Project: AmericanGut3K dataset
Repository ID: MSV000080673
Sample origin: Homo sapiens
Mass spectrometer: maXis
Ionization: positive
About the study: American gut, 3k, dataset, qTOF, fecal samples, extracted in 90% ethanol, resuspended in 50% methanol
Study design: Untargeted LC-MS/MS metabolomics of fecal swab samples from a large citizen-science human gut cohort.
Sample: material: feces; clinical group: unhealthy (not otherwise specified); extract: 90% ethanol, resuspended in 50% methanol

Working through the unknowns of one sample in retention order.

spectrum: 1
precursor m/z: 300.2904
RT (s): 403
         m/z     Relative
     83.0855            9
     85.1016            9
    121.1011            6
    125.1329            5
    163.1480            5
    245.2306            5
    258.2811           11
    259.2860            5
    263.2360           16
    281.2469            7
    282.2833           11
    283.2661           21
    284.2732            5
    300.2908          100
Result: [M+H]+ of C18H37NO2; a weak lead is Palmitoylethanolamide, CCCCCCCCCCCCCCCC(=O)NCCO or something close to it. Estimated probability 0.56.
Peak assignments: m/z 83.0855 C6H11+; m/z 85.1016 C6H13+; m/z 121.1011 C9H13+; m/z 125.1329 C9H17+; m/z 163.1480 C12H19+; m/z 258.2811 C16H36NO+ (loss of C2H2O); m/z 283.2661 C18H35O2+ (loss of NH3); m/z 300.2908 C18H38NO2+ precursor
Structure candidates for C18H37NO2 [M+H]+, most likely first: Palmitoylethanolamide, CCCCCCCCCCCCCCCC(=O)NCCO, p=0.35; none of these, p=0.65

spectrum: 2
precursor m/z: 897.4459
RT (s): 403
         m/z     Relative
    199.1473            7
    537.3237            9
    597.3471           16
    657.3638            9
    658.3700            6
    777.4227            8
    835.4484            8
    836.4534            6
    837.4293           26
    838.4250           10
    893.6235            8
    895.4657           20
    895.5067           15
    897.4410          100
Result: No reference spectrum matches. No confident formula. Precursor loses C2H4O2 to 837.4293.

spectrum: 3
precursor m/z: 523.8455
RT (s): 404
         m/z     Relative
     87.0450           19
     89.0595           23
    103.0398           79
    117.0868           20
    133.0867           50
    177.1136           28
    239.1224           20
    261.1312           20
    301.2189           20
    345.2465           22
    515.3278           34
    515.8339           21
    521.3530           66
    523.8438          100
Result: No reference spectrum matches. No confident formula. Fragments with one fitting formula: 103.0398 C4H7O3+, 89.0595 C4H9O2+, 87.0450 C4H7O2+. Often a marker: 89.0595 (polyethylene glycol unit); isomers are possible.

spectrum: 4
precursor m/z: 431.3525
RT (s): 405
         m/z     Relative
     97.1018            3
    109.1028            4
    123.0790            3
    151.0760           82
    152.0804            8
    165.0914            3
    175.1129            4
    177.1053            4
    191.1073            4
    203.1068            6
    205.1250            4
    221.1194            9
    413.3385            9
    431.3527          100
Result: Likely formula C28H46O3 ([M+H]+, ion C28H47O3+). Likely class: Prenol lipids. Estimated probability 0.82.
Peak assignments: m/z 151.0760 C9H11O2+; m/z 175.1129 C12H15O+; m/z 191.1073 C12H15O2+; m/z 203.1068 C13H15O2+; m/z 221.1194 C13H17O3+; m/z 431.3527 C28H47O3+ precursor
Structure candidates for C28H46O3 [M+H]+, most likely first: Cc1c(O)cc2c(c1C)OC(C)(C(=O)CCC(C)CCCC(C)CCCC(C)C)CC2 (in silico), p=0.08; Cc1c(O)cc2c(c1C)OC(C)(CCCC(C)CCCC(C)CCCC(C)C)CC2=O, p=0.04; none of these, p=0.88

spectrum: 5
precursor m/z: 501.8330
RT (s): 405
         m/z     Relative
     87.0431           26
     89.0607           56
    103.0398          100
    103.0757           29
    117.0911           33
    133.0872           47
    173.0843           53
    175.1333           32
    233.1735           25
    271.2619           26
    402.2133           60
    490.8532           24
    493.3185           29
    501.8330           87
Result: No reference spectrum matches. No confident formula. Fragments with one fitting formula: 103.0398 C4H7O3+, 89.0607 C4H9O2+. Often a marker: 89.0607 (polyethylene glycol unit); isomers are possible.

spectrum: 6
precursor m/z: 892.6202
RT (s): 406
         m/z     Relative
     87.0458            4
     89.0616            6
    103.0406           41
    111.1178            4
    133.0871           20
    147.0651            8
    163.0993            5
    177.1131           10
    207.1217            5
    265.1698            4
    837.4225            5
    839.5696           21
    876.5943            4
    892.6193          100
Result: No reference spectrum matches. No confident formula. Fragments with one fitting formula: 111.1178 C8H15+.

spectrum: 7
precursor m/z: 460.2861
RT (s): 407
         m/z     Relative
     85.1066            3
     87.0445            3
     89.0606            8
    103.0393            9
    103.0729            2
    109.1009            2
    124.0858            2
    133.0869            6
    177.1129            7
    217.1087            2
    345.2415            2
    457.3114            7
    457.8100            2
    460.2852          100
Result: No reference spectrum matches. No confident formula. Fragments with one fitting formula: 109.1009 C8H13+, 103.0393 C4H7O3+, 89.0606 C4H9O2+, 87.0445 C4H7O2+. Often a marker: 89.0606 (polyethylene glycol unit); isomers are possible.

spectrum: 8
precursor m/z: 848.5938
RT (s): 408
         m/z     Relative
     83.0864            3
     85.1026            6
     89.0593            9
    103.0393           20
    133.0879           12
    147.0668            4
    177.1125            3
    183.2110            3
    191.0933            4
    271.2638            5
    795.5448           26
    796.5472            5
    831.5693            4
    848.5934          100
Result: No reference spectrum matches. No confident formula. Precursor loses NH3 to 831.5693. Fragments with one fitting formula: 103.0393 C4H7O3+, 89.0593 C4H9O2+, 85.1026 C6H13+, 83.0864 C6H11+. Often a marker: 89.0593 (polyethylene glycol unit); isomers are possible.

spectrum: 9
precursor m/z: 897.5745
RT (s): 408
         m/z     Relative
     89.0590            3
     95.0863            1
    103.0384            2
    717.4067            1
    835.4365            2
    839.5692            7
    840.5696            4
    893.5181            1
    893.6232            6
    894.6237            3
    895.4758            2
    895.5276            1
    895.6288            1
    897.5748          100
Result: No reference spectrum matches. No confident formula. Fragments with one fitting formula: 103.0384 C4H7O3+, 95.0863 C7H11+.

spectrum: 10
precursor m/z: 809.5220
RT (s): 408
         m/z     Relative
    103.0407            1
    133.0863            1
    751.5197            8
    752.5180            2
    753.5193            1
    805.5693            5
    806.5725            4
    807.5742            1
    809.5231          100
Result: [M+Na]+ of C39H78O15; a weak lead is CCCCCCCCCCCCCOCCOCCOCCOCCOCCOCCOCCOCCOCCOCCOCCOCCOCC(=O)O or something close to it.

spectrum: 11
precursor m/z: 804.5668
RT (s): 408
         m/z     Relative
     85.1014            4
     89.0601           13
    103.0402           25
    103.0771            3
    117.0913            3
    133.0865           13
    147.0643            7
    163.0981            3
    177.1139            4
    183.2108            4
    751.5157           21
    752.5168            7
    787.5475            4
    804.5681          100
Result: [M+NH4]+ of C39H78O15; probably CCCCCCCCCCCCCOCCOCCOCCOCCOCCOCCOCCOCCOCCOCCOCCOCCOCC(=O)O or a near isomer. Estimated probability 0.71.
Peak assignments: m/z 85.1014 C6H13+; m/z 89.0601 C4H9O2+; m/z 103.0402 C4H7O3+; m/z 117.0913 C6H13O2+; m/z 163.0981 C7H15O4+; m/z 183.2108 C13H27+; m/z 787.5475 C39H79O15+ (loss of NH3); m/z 804.5681 C39H82NO15+ precursor
Structure candidates for C39H78O15 [M+NH4]+, most likely first: CCCCCCCCCCCCCOCCOCCOCCOCCOCCOCCOCCOCCOCCOCCOCCOCCOCC(=O)O, p=0.71; none of these, p=0.29

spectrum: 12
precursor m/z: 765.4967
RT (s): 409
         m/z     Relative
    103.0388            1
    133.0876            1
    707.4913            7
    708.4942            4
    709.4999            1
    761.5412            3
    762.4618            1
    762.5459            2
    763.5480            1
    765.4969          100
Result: Composition C37H74NaO14+; not identified further. This ion alone may not settle the call.

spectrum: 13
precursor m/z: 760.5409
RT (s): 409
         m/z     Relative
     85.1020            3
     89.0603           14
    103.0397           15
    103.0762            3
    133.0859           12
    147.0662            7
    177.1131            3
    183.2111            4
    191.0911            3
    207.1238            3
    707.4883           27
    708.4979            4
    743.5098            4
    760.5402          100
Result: Likely formula C37H74O14 ([M+NH4]+, ion C37H78NO14+). Likely class: Carboxylic acids and derivatives. Estimated probability 0.94.
Peak assignments: m/z 85.1020 C6H13+; m/z 89.0603 C4H9O2+; m/z 103.0397 C4H7O3+; m/z 103.0762 C5H11O2+; m/z 147.0662 C6H11O4+; m/z 183.2111 C13H27+; m/z 191.0911 C8H15O5+; m/z 207.1238 C9H19O5+; m/z 760.5402 C37H78NO14+ precursor
Structure candidates for C37H74O14 [M+NH4]+, most likely first: CCCCCCCCCCCCCOCCOCCOCCOCCOCCOCCOCCOCCOCCOCCOCCOCC(=O)O, p=0.49; none of these, p=0.51

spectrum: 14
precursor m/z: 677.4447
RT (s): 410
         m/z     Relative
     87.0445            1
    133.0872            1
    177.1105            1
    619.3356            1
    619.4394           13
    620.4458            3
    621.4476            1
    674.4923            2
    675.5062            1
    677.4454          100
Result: [M+Na]+ of C33H66O12; a weak lead is CCCCCCCCCCCCCOCCOCCOCCOCCOCCOCCOCCOCCOCCOCC(=O)O or something close to it. This ion alone may not settle the call. Estimated probability 0.58.
Peak assignments: m/z 87.0445 C4H7O2+; m/z 619.4394 C31H64NaO10+ (loss of C2H2O2); m/z 677.4454 C33H66NaO12+ precursor

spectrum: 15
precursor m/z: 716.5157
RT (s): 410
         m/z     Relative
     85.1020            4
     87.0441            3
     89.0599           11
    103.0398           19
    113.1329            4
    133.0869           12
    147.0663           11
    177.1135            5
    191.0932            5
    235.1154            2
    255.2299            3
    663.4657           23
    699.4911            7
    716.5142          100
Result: Likely formula C35H70O13 ([M+NH4]+, ion C35H74NO13+). Likely class: Carboxylic acids and derivatives. Estimated probability 0.93.
Peak assignments: m/z 85.1020 C6H13+; m/z 87.0441 C4H7O2+; m/z 89.0599 C4H9O2+; m/z 103.0398 C4H7O3+; m/z 113.1329 C8H17+; m/z 147.0663 C6H11O4+; m/z 191.0932 C8H15O5+; m/z 699.4911 C35H71O13+ (loss of NH3); m/z 716.5142 C35H74NO13+ precursor
Structure candidates for C35H70O13 [M+NH4]+, most likely first: CCCCCCCCCCCCCOCCOCCOCCOCCOCCOCCOCCOCCOCCOCCOCC(=O)O, p=0.49; none of these, p=0.51

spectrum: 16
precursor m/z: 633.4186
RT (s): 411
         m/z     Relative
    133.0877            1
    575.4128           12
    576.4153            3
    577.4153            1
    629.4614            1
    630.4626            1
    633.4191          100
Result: [M+Na]+ of C31H62O11; probably CCCCCCCCCCCCCOCCOCCOCCOCCOCCOCCOCCOCCOCC(=O)O or a near isomer. This scan alone may not settle the call. Estimated probability 0.72.
Peak assignments: m/z 575.4128 C29H60NaO9+ (loss of C2H2O2); m/z 633.4191 C31H62NaO11+ precursor
Structure candidates for C31H62O11 [M+Na]+, most likely first: CCCCCCCCCCCCCOCCOCCOCCOCCOCCOCCOCCOCCOCC(=O)O, p=0.72; none of these, p=0.28

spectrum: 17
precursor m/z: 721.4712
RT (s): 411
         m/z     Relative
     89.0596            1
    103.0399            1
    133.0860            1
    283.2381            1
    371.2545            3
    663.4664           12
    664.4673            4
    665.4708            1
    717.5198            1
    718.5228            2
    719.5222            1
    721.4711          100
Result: [M+Na]+ of C35H70O13; probably CCCCCCCCCCCCCOCCOCCOCCOCCOCCOCCOCCOCCOCCOCCOCC(=O)O or a near isomer. Estimated probability 0.71.
Peak assignments: m/z 89.0596 C4H9O2+; m/z 103.0399 C4H7O3+; m/z 663.4664 C33H68NaO11+ (loss of C2H2O2); m/z 721.4711 C35H70NaO13+ precursor
Structure candidates for C35H70O13 [M+Na]+, most likely first: CCCCCCCCCCCCCOCCOCCOCCOCCOCCOCCOCCOCCOCCOCCOCC(=O)O, p=0.71; none of these, p=0.29

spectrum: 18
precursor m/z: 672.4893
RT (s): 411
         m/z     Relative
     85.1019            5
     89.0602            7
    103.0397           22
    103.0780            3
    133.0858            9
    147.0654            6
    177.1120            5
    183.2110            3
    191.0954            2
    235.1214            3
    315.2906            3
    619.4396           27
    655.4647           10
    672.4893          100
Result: Composition C33H70NO12+; not identified further. Estimated probability 0.98.
Peak assignments: m/z 85.1019 C6H13+; m/z 89.0602 C4H9O2+; m/z 103.0397 C4H7O3+; m/z 147.0654 C6H11O4+; m/z 183.2110 C13H27+; m/z 315.2906 C19H39O3+; m/z 655.4647 C33H67O12+ (loss of NH3); m/z 672.4893 C33H70NO12+ precursor

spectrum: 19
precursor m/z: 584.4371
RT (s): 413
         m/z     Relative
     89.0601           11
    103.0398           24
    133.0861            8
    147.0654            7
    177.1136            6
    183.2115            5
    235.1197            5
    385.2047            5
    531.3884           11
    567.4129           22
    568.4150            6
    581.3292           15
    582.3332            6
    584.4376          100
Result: [M+NH4]+ of C29H58O10; a weak lead is CCCCCCCCCCCCCOCCOCCOCCOCCOCCOCCOCCOCC(=O)O or something close to it. This scan alone may not settle the call. Estimated probability 0.64.
Peak assignments: m/z 89.0601 C4H9O2+; m/z 103.0398 C4H7O3+; m/z 147.0654 C6H11O4+; m/z 183.2115 C13H27+; m/z 235.1197 C10H19O6+; m/z 531.3884 C29H55O8+ (loss of 2 H2O + NH3); m/z 567.4129 C29H59O10+ (loss of NH3); m/z 584.4376 C29H62NO10+ precursor
Structure candidates for C29H58O10 [M+NH4]+, most likely first: CCCCCCCCCCCCCOCCOCCOCCOCCOCCOCCOCCOCC(=O)O, p=0.64; none of these, p=0.36

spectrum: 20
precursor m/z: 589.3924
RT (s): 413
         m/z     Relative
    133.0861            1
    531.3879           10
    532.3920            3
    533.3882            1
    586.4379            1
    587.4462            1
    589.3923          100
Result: [M+Na]+ of C29H58O10; a weak lead is CCCCCCCCCCCCCOCCOCCOCCOCCOCCOCCOCCOCC(=O)O or something close to it. This ion alone may not settle the call. Estimated probability 0.64.
Peak assignments: m/z 531.3879 C27H56NaO8+ (loss of C2H2O2); m/z 589.3923 C29H58NaO10+ precursor

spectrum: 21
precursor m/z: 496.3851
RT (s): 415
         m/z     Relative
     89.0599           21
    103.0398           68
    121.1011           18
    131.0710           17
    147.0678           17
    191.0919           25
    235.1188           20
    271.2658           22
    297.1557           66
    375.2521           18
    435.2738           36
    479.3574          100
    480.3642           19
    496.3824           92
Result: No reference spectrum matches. Tentative formulas, best first: C25H54NO8+ 0.72. If right, neutral C25H50O8, [M+NH4]+. If C25H54NO8+: main product ions: 479.3574 C25H51O8+, 297.1557 C12H25O8+, 271.2658 C17H35O2+, 235.1188 C10H19O6+, 191.0919 C8H15O5+, 131.0710 C6H11O3+, 121.1011 C9H13+, 103.0398 C4H7O3+, 89.0599 C4H9O2+.

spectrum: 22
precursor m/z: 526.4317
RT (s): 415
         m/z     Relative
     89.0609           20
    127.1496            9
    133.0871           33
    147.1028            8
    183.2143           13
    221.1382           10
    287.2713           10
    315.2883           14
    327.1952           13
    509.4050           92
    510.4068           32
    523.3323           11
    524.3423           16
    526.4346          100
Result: Likely formula C27H56O8 ([M+NH4]+, ion C27H60NO8+). This scan alone may not settle the call. Estimated probability 0.85.
Peak assignments: m/z 127.1496 C9H19+; m/z 147.1028 C7H15O3+; m/z 509.4050 C27H57O8+ (loss of NH3); m/z 526.4346 C27H60NO8+ precursor
Structure candidates for C27H56O8 [M+NH4]+, most likely first: CCCCCCCCCCCCCOCCOCCOCCOCCOCCOCCOCCO, p=0.18; CC(C)CCCCCCCCCCOCCOCCOCCOCCOCCOCCOCCO, p=0.13; none of these, p=0.69

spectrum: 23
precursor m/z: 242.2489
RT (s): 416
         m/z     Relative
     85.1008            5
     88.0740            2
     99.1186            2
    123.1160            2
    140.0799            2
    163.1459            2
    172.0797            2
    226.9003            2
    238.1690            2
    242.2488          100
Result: Composition C15H32NO+; not identified further. This scan alone may not settle the call.

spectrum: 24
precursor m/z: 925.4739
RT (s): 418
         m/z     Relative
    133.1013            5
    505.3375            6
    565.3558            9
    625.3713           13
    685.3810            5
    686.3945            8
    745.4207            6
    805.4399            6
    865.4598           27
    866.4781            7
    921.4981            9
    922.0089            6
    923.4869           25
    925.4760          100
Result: Best ion formula, uncertain: C45H74NaO18+. This scan alone may not settle the call. Estimated probability 0.72.
Peak assignments: m/z 625.3713 C35H54NaO8+; m/z 686.3945 C35H58O13+•; m/z 865.4598 C43H70NaO16+ (loss of C2H4O2); m/z 925.4760 C45H74NaO18+ precursor

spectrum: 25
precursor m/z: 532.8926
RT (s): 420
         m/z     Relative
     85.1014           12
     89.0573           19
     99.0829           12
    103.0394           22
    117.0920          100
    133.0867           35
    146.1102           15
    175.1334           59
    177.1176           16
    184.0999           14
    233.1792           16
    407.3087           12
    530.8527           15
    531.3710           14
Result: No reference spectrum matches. No confident formula. Fragments with one fitting formula: 117.0920 C6H13O2+, 103.0394 C4H7O3+, 85.1014 C6H13+.

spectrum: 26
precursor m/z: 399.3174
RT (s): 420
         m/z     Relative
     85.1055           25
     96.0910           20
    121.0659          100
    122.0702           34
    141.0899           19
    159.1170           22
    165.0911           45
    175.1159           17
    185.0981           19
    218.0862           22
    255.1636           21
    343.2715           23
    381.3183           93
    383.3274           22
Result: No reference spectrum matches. No confident formula. Fragments with one fitting formula: 159.1170 C12H15+, 121.0659 C8H9O+.

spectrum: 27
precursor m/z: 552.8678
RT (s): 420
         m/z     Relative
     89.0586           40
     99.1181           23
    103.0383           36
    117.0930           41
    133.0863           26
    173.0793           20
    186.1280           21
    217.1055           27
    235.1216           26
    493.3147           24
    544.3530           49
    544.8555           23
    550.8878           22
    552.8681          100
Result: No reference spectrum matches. No confident formula. Fragments with one fitting formula: 99.1181 C7H15+.

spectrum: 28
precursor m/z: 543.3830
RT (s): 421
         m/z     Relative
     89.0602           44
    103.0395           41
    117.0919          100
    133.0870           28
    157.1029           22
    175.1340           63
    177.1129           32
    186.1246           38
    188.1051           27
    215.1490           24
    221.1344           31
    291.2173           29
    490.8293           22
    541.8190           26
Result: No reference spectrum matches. No confident formula. Fragments with one fitting formula: 157.1029 C12H13+, 117.0919 C6H13O2+, 103.0395 C4H7O3+, 89.0602 C4H9O2+. Often a marker: 89.0602 (polyethylene glycol unit); isomers are possible.

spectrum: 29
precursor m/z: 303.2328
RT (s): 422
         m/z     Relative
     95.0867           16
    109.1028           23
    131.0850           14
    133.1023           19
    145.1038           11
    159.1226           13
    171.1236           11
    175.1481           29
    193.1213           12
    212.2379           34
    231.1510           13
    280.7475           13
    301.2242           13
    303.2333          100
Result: Composition C20H31O2+; not identified further.
